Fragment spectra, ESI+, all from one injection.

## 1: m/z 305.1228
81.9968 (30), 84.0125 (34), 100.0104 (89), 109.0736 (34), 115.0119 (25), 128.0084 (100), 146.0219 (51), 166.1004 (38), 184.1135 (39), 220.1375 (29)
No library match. No confident formula. Retention 1.4 min.

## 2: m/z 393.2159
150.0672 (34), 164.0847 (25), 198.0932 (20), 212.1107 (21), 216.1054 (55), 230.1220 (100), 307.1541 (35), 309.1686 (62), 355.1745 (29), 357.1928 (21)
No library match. No confident formula. Losses from the precursor: 2 H2O to 357.1928. Retention 1.4 min.

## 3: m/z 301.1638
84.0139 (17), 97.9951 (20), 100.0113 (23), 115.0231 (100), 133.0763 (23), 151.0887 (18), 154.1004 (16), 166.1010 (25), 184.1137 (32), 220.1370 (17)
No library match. No confident formula. By mass alone: 133.0763 C8H9N2+. Retention 1.5 min.

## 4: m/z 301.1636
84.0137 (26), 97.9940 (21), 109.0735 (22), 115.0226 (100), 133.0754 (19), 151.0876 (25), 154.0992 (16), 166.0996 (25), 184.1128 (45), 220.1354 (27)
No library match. No confident formula. By mass alone: 133.0754 C8H9N2+. Retention 1.5 min.

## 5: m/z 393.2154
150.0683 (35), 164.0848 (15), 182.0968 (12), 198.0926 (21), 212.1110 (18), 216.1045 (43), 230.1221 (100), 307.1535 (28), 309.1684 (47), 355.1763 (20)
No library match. No confident formula. Retention 1.5 min.

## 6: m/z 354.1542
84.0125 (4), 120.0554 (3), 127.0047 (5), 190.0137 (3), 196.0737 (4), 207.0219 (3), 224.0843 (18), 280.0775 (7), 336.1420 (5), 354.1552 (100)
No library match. No confident formula. Losses from the precursor: H2O to 336.1420. By mass alone: 120.0554 C6H6N3+. Retention 1.5 min.

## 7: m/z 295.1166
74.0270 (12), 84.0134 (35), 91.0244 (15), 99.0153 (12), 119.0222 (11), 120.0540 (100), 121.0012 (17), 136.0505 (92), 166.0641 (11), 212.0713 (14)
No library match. No confident formula. Retention 1.6 min.

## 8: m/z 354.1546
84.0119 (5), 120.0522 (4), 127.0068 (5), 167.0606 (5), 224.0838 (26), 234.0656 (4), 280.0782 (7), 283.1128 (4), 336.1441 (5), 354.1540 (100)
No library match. No confident formula. Losses from the precursor: H2O to 336.1441. Retention 1.6 min.

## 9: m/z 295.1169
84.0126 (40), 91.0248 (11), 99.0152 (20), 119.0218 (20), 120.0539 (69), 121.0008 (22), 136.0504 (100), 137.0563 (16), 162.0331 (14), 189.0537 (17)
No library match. No confident formula. Retention 1.6 min.

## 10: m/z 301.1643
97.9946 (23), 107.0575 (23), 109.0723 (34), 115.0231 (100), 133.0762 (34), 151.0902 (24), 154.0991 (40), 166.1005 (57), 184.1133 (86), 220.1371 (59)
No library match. No confident formula. By mass alone: 133.0762 C8H9N2+. Retention 1.7 min.

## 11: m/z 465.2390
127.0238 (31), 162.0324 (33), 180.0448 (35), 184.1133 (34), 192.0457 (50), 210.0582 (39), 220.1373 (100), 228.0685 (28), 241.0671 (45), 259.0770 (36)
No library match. No confident formula. Retention 1.8 min.

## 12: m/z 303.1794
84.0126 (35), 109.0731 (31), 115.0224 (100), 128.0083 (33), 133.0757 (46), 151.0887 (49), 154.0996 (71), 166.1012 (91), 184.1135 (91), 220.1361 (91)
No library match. No confident formula. By mass alone: 133.0757 C8H9N2+. Retention 1.8 min.

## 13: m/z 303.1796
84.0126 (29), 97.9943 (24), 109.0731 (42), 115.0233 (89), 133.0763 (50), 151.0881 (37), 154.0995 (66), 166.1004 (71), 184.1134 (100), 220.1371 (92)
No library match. No confident formula. By mass alone: 133.0763 C8H9N2+. Retention 1.9 min.

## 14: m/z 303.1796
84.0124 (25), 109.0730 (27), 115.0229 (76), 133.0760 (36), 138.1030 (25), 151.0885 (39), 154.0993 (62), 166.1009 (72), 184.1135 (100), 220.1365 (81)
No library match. No confident formula. By mass alone: 133.0760 C8H9N2+. Retention 1.9 min.

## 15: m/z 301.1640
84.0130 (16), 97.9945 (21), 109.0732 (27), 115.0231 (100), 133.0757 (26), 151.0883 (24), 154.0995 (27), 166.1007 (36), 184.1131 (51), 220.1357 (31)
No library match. No confident formula. By mass alone: 133.0757 C8H9N2+. Retention 2.0 min.

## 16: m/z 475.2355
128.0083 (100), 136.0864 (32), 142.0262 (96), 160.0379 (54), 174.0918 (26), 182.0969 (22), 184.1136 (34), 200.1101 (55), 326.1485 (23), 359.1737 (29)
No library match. No confident formula. By mass alone: 136.0864 C7H10N3+. Retention 2.0 min.

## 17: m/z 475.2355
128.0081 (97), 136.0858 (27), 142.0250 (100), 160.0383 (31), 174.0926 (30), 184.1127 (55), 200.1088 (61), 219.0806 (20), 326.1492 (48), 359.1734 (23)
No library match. No confident formula. Retention 2.0 min.

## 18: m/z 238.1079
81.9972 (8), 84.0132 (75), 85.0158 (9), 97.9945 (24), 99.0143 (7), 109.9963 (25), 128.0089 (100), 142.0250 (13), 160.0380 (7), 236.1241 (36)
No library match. No confident formula. Retention 2.0 min.

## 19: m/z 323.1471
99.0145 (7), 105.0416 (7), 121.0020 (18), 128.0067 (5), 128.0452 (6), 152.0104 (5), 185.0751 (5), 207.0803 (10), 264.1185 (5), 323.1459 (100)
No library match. No confident formula. Retention 2.0 min.

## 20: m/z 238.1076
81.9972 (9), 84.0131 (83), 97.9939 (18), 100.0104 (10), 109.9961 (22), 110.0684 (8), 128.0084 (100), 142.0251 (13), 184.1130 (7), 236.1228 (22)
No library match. No confident formula. Retention 2.1 min.

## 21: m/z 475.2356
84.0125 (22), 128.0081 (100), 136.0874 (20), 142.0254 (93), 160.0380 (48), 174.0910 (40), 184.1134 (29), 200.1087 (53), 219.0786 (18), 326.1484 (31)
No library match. No confident formula. Retention 2.2 min.

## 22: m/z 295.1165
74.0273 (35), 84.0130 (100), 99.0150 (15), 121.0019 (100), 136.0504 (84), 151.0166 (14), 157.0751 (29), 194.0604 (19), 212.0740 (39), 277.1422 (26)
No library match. No confident formula. By mass alone: 157.0751 C10H9N2+. Retention 2.2 min.

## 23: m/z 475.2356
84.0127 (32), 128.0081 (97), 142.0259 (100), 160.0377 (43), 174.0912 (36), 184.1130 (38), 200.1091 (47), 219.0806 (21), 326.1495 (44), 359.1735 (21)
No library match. No confident formula. Retention 2.2 min.

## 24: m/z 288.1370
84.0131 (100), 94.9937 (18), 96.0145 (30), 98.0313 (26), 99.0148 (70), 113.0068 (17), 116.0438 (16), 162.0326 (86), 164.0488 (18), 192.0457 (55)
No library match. No confident formula. Retention 2.3 min.

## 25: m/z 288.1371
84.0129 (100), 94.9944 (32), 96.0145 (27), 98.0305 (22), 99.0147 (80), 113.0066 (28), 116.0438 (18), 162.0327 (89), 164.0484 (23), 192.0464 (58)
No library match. No confident formula. Retention 2.3 min.

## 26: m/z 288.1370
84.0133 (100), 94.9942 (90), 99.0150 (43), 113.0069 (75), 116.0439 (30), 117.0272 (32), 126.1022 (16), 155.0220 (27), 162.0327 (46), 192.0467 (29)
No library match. No confident formula. By mass alone: 126.1022 C6H12N3+. Retention 2.3 min.

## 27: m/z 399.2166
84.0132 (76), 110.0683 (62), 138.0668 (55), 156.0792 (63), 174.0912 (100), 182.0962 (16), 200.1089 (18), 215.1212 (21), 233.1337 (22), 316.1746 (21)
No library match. No confident formula. Retention 2.6 min.

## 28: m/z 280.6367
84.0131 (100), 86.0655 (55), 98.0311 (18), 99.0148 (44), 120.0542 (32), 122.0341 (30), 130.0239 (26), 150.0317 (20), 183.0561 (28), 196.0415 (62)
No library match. No confident formula. Retention 2.7 min.

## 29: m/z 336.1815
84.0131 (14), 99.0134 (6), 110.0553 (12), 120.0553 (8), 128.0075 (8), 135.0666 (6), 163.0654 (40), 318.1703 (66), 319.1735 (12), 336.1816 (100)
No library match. No confident formula. Losses from the precursor: H2O to 318.1703. By mass alone: 120.0553 C6H6N3+. Retention 2.7 min.

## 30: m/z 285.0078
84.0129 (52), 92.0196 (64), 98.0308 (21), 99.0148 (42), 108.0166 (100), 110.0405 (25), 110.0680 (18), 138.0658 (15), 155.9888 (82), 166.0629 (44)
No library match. No confident formula. Retention 2.8 min.

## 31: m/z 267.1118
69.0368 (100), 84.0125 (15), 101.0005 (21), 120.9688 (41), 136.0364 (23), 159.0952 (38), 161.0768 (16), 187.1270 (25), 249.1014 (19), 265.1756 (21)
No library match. No confident formula. Losses from the precursor: H2O to 249.1014. Retention 2.9 min.

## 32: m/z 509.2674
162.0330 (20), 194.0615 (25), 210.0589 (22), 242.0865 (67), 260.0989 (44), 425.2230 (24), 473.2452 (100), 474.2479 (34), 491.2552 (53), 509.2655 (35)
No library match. No confident formula. Losses from the precursor: H2O to 491.2552, 2 H2O to 473.2452. Retention 3.1 min.

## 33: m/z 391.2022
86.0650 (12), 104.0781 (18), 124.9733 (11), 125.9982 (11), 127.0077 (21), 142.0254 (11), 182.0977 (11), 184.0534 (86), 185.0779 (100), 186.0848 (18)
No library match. No confident formula. Retention 3.1 min.

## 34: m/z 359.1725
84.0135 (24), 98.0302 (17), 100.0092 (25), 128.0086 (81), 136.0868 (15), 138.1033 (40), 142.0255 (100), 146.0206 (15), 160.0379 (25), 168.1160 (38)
Best ion formula, uncertain: C18H23N4O4+. Retention 3.2 min.
Fragment ions: m/z 128.0086 C3H2N3O3+; m/z 136.0868 C7H10N3+; m/z 138.1033 C7H12N3+; m/z 142.0255 C4H4N3O3+; m/z 146.0206 C3H4N3O4+; m/z 160.0379 C7H4N4O+•

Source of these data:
Source: Amanita gemmata
Mass spectrometer: impact HD
Sample: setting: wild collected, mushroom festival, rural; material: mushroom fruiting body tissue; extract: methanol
Data set: Mount Pisgah Mushrooms 2019 Samples
Tags: Mushrooms, Mount Pisgah
